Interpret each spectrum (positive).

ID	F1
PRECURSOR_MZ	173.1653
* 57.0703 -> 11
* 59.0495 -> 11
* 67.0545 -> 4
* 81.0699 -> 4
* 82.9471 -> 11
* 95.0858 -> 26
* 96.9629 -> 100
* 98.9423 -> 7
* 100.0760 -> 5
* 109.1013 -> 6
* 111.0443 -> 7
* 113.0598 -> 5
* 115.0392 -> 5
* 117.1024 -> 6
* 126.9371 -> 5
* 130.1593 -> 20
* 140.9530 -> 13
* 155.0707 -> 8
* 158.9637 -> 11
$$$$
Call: Ion C9H21N2O+, likely [M+H]+ of C9H20N2O; structure open. Elutes at 879 s.

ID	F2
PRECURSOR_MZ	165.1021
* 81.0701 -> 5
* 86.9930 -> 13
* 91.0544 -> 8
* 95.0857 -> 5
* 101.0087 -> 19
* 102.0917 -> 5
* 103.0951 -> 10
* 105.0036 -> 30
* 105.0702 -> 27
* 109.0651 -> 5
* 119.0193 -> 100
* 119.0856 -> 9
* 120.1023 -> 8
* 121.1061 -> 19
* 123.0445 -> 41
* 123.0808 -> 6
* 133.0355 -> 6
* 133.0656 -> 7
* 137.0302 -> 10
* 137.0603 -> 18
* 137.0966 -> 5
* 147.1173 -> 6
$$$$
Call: By mass alone: 137.0966 C9H13O+, 123.0808 C8H11O+, 119.0856 C9H11+, 109.0651 C7H9O+, 105.0702 C8H9+, 91.0544 C7H7+. Elutes at 879 s.

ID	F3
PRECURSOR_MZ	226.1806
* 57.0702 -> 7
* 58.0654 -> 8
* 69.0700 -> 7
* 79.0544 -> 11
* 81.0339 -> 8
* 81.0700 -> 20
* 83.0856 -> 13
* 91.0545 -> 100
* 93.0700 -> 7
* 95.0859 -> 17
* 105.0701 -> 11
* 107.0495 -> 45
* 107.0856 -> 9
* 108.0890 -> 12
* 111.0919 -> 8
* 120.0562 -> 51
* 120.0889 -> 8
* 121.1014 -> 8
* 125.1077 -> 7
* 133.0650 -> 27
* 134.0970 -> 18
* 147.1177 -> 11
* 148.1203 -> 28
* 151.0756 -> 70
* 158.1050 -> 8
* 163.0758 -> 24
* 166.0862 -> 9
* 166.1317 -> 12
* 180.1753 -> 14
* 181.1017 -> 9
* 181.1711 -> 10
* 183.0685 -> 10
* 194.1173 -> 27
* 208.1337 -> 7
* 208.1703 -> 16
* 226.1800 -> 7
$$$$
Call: Ion C13H24NO2+, likely [M+H]+ of C13H23NO2; structure open. Elutes at 883 s.

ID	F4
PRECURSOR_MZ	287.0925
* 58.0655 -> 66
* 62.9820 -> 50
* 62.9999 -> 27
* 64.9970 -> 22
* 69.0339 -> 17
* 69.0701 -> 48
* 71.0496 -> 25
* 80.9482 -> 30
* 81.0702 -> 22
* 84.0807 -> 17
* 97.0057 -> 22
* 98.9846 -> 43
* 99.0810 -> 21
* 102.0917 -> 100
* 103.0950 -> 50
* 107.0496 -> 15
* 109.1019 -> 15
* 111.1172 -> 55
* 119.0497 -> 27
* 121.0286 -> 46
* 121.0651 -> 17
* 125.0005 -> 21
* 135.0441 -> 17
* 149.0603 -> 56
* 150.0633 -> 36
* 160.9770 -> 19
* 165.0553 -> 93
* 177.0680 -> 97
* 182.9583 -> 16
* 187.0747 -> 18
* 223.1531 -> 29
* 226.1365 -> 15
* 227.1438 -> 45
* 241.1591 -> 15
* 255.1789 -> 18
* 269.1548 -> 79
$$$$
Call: By mass alone: 121.0651 C8H9O+, 107.0496 C7H7O+, 102.0917 C5H12NO+, 99.0810 C6H11O+, 84.0807 C5H10N+, 81.0702 C6H9+, 71.0496 C4H7O+, 69.0701 C5H9+, 69.0339 C4H5O+, 58.0655 C3H8N+. Possible markers: 84.0807 (lysine or pipecolate immonium). Elutes at 891 s.

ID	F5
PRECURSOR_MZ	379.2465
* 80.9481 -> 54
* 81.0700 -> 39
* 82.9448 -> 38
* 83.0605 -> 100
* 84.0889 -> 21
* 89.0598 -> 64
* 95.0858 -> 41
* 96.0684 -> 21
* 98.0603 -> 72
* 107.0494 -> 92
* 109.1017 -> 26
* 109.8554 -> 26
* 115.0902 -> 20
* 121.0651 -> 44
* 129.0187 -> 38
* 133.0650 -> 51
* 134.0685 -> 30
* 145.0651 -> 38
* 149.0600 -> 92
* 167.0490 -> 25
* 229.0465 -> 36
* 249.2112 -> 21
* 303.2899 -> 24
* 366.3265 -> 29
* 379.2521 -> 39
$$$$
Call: By mass alone: 129.0187 C5H5O4+, 121.0651 C8H9O+, 109.1017 C8H13+, 107.0494 C7H7O+, 98.0603 C5H8NO+, 95.0858 C7H11+, 89.0598 C4H9O2+, 83.0605 C4H7N2+, 81.0700 C6H9+. Possible markers: 89.0598 (polyethylene glycol unit). Elutes at 901 s.

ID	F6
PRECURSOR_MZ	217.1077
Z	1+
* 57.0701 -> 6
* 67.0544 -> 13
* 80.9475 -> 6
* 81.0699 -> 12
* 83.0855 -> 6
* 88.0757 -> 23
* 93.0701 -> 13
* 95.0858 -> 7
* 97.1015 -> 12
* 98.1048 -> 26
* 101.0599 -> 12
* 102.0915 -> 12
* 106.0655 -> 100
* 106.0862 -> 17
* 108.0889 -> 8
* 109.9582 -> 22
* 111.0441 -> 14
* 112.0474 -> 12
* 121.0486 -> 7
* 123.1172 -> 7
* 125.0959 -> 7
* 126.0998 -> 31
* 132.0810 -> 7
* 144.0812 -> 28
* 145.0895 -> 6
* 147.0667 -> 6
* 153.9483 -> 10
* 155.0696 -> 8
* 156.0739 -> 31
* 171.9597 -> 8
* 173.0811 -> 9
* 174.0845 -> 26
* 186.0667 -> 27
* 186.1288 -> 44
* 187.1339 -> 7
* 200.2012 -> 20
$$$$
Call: Ion formula probably C10H17O5+. This spectrum alone may not be enough to confirm it. Much of the strong signal is not assigned to this ion. Elutes at 901 s.

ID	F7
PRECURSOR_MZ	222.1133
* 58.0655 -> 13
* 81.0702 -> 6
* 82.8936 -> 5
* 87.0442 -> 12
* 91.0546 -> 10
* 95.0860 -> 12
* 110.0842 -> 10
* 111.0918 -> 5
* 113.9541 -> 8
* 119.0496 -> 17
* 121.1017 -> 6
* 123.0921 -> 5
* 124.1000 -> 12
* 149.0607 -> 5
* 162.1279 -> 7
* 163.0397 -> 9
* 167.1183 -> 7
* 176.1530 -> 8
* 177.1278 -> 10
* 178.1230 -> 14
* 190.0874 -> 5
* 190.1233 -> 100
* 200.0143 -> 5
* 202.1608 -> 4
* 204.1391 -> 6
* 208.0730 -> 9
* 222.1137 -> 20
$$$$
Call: Ion formula probably C12H16NO3+. Elutes at 901 s.

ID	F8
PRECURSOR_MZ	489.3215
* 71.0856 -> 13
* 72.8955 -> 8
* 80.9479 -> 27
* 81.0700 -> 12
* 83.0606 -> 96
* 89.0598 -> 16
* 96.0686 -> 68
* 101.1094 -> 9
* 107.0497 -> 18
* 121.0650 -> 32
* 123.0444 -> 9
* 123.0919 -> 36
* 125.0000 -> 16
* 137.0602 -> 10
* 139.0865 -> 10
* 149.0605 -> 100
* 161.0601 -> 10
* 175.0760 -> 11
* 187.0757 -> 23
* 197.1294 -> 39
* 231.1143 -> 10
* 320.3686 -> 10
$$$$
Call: By mass alone: 137.0602 C8H9O2+, 123.0919 C7H11N2+, 123.0444 C7H7O2+, 121.0650 C8H9O+, 107.0497 C7H7O+, 89.0598 C4H9O2+, 83.0606 C4H7N2+, 81.0700 C6H9+, 71.0856 C5H11+. Possible markers: 89.0598 (polyethylene glycol unit). Elutes at 904 s.

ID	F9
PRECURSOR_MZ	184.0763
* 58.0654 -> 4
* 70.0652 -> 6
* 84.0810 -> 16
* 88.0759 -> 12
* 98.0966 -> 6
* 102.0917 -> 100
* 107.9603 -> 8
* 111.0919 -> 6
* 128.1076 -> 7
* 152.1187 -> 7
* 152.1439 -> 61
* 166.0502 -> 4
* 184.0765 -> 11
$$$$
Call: By mass alone: 111.0919 C6H11N2+, 88.0759 C4H10NO+. Elutes at 907 s.

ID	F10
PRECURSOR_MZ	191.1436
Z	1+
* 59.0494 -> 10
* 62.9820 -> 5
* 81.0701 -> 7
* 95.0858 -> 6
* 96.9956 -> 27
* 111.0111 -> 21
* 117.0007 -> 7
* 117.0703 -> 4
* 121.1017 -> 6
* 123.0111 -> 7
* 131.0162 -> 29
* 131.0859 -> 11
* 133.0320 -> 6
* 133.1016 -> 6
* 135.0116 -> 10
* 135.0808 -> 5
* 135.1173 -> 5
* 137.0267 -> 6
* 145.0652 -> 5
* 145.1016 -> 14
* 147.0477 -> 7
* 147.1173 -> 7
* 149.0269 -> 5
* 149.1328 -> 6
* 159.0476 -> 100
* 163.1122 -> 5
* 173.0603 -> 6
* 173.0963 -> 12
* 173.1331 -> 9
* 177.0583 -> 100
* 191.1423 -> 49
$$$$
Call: Ion formula probably C13H19O+. Much of the strong signal is not assigned to this ion. Elutes at 910 s.

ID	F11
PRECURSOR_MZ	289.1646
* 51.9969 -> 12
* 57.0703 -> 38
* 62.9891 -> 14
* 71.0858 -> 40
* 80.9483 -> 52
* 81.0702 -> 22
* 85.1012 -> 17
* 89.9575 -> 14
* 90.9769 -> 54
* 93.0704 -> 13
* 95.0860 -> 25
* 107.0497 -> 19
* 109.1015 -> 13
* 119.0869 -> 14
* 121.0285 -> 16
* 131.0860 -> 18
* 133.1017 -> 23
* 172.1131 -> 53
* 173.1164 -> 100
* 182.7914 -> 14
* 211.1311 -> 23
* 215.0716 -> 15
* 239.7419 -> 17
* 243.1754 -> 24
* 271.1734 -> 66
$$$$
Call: Mass differences fit C6H12O6 to 109.1015. By mass alone: 109.1015 C8H13+, 107.0497 C7H7O+, 95.0860 C7H11+, 93.0704 C7H9+, 85.1012 C6H13+, 81.0702 C6H9+, 71.0858 C5H11+, 57.0703 C4H9+. Elutes at 914 s.

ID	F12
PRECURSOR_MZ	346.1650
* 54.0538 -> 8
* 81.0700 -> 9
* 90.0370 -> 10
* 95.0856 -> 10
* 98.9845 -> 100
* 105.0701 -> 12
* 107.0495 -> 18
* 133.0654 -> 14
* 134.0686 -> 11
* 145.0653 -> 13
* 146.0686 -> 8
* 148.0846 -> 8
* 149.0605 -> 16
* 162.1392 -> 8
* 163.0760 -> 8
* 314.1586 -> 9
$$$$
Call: By mass alone: 107.0495 C7H7O+, 105.0701 C8H9+, 95.0856 C7H11+, 81.0700 C6H9+. Elutes at 915 s.

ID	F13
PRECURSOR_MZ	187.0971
* 55.0546 -> 5 C4H7+
* 59.0495 -> 6 C3H7O+
* 67.0545 -> 54 C5H7+
* 71.0494 -> 6 C4H7O+
* 81.0702 -> 14 C6H9+
* 83.0857 -> 15 C6H11+
* 85.0650 -> 6 C5H9O+
* 88.0219 -> 38
* 91.0544 -> 6 C7H7+ loss of C2H8O4
* 93.0703 -> 5 C7H9+ loss of C2H6O4
* 95.0858 -> 25 C7H11+ loss of C2H4O4
* 109.1016 -> 100 C8H13+ loss of CH2O4
* 111.0443 -> 4 C6H7O2+ loss of C3H8O2
* 113.0235 -> 19 C5H5O3+ loss of C4H10O
* 119.0859 -> 9
* 123.0808 -> 5 C8H11O+ loss of CH2O2 + H2O
* 127.0394 -> 9 C6H7O3+ loss of C3H8O
* 137.0968 -> 7
* 145.1018 -> 7
* 155.0706 -> 9 C8H11O3+ loss of CH4O
* 155.1070 -> 8
* 155.1263 -> 4
* 159.0808 -> 6
* 159.1172 -> 5
* 173.1180 -> 6
* 187.0955 -> 5 precursor
$$$$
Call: Ion C9H15O4+, likely [M+H]+ of C9H14O4; structure open. Elutes at 918 s.

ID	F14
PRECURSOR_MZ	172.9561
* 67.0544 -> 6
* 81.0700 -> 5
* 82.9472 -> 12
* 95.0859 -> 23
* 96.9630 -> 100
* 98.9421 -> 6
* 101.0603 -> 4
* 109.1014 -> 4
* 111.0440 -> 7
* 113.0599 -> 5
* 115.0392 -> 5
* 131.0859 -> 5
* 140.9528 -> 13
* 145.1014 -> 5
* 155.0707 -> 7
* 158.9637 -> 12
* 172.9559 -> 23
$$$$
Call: Unknown. Elutes at 919 s.

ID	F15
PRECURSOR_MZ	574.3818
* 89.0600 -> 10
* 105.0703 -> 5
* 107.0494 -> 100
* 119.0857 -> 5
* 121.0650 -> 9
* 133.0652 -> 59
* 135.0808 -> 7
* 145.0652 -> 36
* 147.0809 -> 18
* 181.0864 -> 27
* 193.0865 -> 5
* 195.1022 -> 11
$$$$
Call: By mass alone: 135.0808 C9H11O+, 121.0650 C8H9O+, 119.0857 C9H11+, 107.0494 C7H7O+, 89.0600 C4H9O2+. Tentative formulas, best first: C26H56NO12+, score 0.36. Elutes at 920 s.

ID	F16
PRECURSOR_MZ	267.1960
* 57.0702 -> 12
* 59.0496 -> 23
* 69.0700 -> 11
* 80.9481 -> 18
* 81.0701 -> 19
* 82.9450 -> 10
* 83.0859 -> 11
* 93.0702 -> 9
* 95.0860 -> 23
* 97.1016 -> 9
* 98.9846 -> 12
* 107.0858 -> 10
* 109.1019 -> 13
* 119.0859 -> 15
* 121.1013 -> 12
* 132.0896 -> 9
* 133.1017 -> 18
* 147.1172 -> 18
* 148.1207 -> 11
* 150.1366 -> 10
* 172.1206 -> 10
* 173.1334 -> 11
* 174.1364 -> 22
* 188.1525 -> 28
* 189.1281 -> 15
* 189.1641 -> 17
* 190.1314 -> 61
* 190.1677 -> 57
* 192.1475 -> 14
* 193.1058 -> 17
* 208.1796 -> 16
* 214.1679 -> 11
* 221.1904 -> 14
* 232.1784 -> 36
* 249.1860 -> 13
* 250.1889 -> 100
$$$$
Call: Ion C16H27O3+, likely [M+H]+ of C16H26O3; structure open. Much of the strong signal is not assigned to this ion. Elutes at 934 s.

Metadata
Mass spectrometer: Q Exactive
Preparation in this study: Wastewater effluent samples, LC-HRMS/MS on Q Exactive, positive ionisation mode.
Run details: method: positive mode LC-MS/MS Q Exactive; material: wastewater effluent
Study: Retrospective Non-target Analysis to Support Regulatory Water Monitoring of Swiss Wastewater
